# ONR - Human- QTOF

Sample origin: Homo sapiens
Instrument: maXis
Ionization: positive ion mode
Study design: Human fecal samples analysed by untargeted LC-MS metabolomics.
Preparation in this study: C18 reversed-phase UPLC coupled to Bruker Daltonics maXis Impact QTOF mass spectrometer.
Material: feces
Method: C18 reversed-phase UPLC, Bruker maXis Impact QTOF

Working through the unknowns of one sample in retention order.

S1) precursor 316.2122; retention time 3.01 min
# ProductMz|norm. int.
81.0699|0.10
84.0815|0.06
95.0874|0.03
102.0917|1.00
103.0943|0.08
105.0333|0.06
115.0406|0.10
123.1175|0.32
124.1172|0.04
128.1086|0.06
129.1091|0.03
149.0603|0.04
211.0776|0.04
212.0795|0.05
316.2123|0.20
C16H30NO5+; most likely C16H29NO5 as [M+H]+. No structure assigned.
Fragment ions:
  81.0699 = C6H9+
  84.0815 = C5H10N+
  102.0917 = C5H12NO+
  105.0333 = C7H5O+
  123.1175 = C9H15+
  149.0603 = C9H9O2+
  316.2123 = C16H30NO5+ (precursor)
Ranked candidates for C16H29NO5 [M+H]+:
  COC(=O)CCC(=O)OCCN1C(C)(C)CC(O)CC1(C)C 0.11
  CC1(C)CC(OC(=O)CCCC(=O)O)CC(C)(C)N1CCO (in silico) 0.03
  COC(=O)CCC(=O)OC1CC(C)(C)N(CCO)C(C)(C)C1 (in silico) 0.03
  other 0.83

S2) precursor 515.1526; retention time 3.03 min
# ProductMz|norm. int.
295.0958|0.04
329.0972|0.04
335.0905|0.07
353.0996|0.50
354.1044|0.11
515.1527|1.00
Ranked ion formulas (unconfirmed): C21H27N2O13+, score 0.35. Neutral losses: C6H10O5 to 353.0996.

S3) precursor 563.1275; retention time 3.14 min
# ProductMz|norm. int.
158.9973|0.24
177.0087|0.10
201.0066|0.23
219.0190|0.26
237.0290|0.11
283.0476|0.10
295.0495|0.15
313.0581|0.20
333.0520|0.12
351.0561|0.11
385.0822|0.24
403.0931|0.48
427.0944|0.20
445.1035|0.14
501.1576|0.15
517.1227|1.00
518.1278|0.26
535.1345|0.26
Ranked ion formulas (unconfirmed): C24H27N4O8S2+, score 0.11. Neutral losses: CH2O2 to 517.1227.

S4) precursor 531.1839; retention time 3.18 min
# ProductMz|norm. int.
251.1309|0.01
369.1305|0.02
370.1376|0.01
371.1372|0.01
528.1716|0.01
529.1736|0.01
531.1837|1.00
Best ion formula, uncertain: C25H32NaO11+.

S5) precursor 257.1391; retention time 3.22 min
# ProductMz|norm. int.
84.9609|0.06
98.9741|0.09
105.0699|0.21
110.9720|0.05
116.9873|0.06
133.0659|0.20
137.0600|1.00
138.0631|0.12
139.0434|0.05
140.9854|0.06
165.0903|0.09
C13H21O5+; most likely C13H20O5 as [M+H]+. No structure assigned. A better scan would help confirm this.
Fragment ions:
  105.0699 = C8H9+
  133.0659 = C9H9O+
  137.0600 = C8H9O2+
Ranked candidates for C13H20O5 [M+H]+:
  2-[4-(3-Hydroxypropyl)-2-methoxyphenoxy]-1,3-propanediol, COc1cc(CCCO)ccc1OC(CO)CO 0.45
  other 0.55

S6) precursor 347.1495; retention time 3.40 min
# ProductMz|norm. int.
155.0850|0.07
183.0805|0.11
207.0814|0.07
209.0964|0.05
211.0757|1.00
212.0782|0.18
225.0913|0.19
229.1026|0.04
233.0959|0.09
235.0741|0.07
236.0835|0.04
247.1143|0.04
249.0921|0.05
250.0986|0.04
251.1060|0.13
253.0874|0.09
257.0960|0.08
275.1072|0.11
Tentatively Oc1ccc2cc1-c1cc(ccc1O)CC(O)C(O)CC(O)C(O)C2 or a related isomer (C19H22O6, [M+H]+).
Fragment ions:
  155.0850 = C12H11+
  183.0805 = C13H11O+
  209.0964 = C15H13O+
  211.0757 = C14H11O2+
  225.0913 = C15H13O2+
  233.0959 = C17H13O+
  249.0921 = C17H13O2+
  251.1060 = C17H15O2+
  253.0874 = C16H13O3+
  257.0960 = C19H13O+
  275.1072 = C19H15O2+
Ranked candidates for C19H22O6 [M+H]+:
  Oc1ccc2cc1-c1cc(ccc1O)CC(O)C(O)CC(O)C(O)C2 0.35
  Oc1ccc2cc1-c1cc(ccc1O)CC(O)C(O)C(O)CC(O)C2 0.11
  other 0.54

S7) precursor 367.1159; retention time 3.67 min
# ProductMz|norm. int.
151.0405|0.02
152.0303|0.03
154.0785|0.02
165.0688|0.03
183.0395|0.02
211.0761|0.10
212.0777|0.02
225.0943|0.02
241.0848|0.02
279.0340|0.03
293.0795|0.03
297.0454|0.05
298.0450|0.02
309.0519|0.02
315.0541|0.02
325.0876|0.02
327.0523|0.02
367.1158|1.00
Best ion formula, uncertain: C19H20NaO6+.

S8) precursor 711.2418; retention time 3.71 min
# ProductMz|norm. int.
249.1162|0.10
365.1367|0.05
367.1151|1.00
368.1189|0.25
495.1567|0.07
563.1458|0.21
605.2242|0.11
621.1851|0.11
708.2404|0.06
Best ion formula, uncertain: C38H40NaO12+.
Fragment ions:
  365.1367 = C20H22NaO5+
  367.1151 = C19H20NaO6+
